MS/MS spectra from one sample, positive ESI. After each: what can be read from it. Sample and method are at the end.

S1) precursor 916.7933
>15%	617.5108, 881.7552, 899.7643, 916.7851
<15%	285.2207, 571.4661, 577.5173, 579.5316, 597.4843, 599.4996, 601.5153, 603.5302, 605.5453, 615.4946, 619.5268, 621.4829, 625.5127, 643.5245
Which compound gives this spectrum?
Precursor loses H2O + NH3 to 881.7552. No confident formula. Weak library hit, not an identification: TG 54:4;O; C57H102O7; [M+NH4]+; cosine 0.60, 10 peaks. Eluted at 580 s.

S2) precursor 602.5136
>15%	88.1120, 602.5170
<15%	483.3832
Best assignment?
Best ion formula, uncertain: C38H68NO4+. This scan alone may not settle the call. Confidence 0.83. Eluted at 681 s.
Chance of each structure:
  CCCCCNC(=O)CCCCCCCCCCCCCOC1CC2(C)C(O)CCC2C2CCC3CC(=O)CCC3(C)C12 as [M+H]+: 10%
  CCCCCCCCCCCCCCCCCCCCCCCCCCCCCc1cc(=O)c2c(O)cc(O)cc2o1 as [M+NH4]+: 7%
  other: 83%

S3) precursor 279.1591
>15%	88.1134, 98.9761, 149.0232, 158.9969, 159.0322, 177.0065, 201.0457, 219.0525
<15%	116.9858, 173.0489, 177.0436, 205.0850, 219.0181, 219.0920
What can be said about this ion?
Likely calcium adduct ion: CaC10H27N2O4+. Confidence 0.73. Eluted at 688 s.

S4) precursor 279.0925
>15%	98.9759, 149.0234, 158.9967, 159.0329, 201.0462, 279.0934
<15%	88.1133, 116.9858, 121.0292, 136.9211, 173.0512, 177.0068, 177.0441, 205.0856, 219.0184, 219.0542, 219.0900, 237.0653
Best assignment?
Precursor loses C6H6 to 201.0462. The ion is C18H16OP+. Much of the strong signal is not assigned to this ion. Eluted at 1076 s.

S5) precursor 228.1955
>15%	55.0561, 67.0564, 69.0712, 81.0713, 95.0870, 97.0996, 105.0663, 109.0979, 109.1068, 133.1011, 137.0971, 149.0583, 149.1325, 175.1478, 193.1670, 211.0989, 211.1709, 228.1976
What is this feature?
Precursor loses NH3 to 211.1709. Peaks explained: 211.1709 C13H23O2+, 175.1478 C13H19+, 149.1325 C11H17+, 133.1011 C10H13+, 95.0870 C7H11+, 81.0713 C6H9+. The ion is C13H26NO2+. Eluted at 1079 s.

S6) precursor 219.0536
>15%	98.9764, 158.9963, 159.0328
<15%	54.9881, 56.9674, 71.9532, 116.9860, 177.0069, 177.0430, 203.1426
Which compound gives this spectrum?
Reads as metal adduct ion. Confidence 0.60. Eluted at 1100 s.

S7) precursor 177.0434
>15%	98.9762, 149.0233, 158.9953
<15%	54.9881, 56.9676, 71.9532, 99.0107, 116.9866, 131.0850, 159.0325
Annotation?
Reads as metal adduct ion. Confidence 0.84. Eluted at 1105 s.

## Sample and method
Species: Rattus norvegicus
Study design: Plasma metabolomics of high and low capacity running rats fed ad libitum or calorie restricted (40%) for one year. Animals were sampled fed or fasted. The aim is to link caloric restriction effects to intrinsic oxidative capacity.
Genotype: high capacity runner
Time: 52 weeks of diet
Material: plasma
Feeding state: Fed
Method: reversed phase LC-QTOF
Treatment: caloric restriction 40%
Data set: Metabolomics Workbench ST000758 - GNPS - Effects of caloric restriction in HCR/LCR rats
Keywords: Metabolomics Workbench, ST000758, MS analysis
